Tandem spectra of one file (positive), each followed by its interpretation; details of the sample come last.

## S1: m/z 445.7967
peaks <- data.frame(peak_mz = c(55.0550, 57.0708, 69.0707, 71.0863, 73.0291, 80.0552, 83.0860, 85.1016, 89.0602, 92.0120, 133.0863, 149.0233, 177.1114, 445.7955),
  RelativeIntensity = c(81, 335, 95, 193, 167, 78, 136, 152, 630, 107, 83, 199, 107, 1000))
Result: Low-mass fragments fit 149.0233 C8H5O3+, 133.0863 C6H13O3+, 89.0602 C4H9O2+, 85.1016 C6H13+, 83.0860 C6H11+. Possible markers: 149.0233 (phthalate), 89.0602 (polyethylene glycol unit). It comes off at 44.3 min.

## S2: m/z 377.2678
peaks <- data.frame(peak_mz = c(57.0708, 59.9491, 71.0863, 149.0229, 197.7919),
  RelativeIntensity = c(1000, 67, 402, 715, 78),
  label = c("C4H9+", NA, "C5H11+", "C8H5O3+", NA))
Result: C23H37O4+; most likely C23H36O4 as [M+H]+. No structure assigned. Class: Benzene and substituted derivatives. Confidence 0.98. It comes off at 46.5 min.
Ranked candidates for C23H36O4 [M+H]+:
- CC(C)CCCCCOC(=O)c1ccccc1C(=O)OCCCCC(C)C (in silico), p=0.12
- not listed, p=0.88

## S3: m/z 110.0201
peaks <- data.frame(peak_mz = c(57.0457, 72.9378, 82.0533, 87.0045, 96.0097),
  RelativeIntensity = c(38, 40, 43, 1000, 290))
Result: Probably not a sample metabolite as such: magnesium adduct ion, MgC2H4N3O+. Confidence 0.92. It comes off at 51.1 min.

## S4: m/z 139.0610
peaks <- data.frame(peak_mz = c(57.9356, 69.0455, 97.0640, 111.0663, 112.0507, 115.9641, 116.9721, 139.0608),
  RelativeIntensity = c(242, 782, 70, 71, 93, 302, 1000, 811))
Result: Low-mass fragments fit 112.0507 C4H6N3O+, 111.0663 C4H7N4+. It comes off at 54.8 min.

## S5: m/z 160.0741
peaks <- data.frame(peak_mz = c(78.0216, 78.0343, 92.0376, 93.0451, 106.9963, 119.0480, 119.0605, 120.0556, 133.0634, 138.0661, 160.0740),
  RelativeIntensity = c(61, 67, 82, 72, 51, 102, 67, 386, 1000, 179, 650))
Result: Precursor loses HCN to 133.0634. Low-mass fragments fit 120.0556 C6H6N3+, 119.0605 C7H7N2+, 93.0451 C5H5N2+, 78.0343 C5H4N+. It comes off at 54.9 min.

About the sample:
Acquired on: Q Exactive
Material: sewage sludge
Method: iterative inclusion list acquisition
Project: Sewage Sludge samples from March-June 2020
